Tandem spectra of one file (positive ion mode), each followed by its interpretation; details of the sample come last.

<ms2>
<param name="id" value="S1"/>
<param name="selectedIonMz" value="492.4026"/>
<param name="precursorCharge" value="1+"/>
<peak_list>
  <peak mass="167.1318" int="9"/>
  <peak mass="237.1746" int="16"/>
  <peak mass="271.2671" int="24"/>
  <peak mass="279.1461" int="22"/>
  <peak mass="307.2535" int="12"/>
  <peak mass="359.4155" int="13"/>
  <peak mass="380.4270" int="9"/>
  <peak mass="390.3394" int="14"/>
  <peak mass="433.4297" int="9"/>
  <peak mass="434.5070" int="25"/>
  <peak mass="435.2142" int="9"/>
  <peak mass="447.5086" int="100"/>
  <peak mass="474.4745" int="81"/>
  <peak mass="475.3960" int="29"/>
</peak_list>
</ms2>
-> Tentative composition C30H54NO4+. A better scan would help confirm this. Eluted at 80.2 min.

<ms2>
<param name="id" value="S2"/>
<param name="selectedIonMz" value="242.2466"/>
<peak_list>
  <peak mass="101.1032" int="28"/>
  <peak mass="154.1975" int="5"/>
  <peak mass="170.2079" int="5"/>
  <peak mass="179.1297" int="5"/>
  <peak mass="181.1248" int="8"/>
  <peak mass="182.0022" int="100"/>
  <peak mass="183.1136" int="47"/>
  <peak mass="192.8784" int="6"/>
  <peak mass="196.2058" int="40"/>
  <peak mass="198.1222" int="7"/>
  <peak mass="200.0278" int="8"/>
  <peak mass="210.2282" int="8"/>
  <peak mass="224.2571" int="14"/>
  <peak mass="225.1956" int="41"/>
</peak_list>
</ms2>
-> Tentative composition C15H32NO+. Much of the strong signal is not assigned to this ion. Eluted at 80.3 min.

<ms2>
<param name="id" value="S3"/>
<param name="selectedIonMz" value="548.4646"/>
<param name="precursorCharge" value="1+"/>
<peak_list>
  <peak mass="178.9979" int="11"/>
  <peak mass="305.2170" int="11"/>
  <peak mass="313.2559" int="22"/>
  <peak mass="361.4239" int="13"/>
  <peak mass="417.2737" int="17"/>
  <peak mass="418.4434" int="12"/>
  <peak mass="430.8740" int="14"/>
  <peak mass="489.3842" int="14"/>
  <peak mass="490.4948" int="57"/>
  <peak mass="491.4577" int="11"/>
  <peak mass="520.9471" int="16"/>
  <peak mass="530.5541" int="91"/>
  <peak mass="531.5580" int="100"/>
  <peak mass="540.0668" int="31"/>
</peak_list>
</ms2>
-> Composition C34H62NO4+; not identified further. A better scan would help confirm this. Eluted at 80.4 min.

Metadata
Species: Homo sapiens
Instrument: LTQ Orbitrap Velos
Preparation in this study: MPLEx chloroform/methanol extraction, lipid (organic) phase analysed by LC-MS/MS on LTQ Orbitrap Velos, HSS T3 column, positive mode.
Sample metadata: material: primary human microvascular endothelial cells; time: 48 h; method: lipidomics, positive mode, HSS T3 column, LTQ Orbitrap Velos; extract: MPLEx chloroform phase (lipids); treatment: mock infection
Project: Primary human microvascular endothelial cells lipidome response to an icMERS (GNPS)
Keywords: omics, lipidomics, MERS-CoV
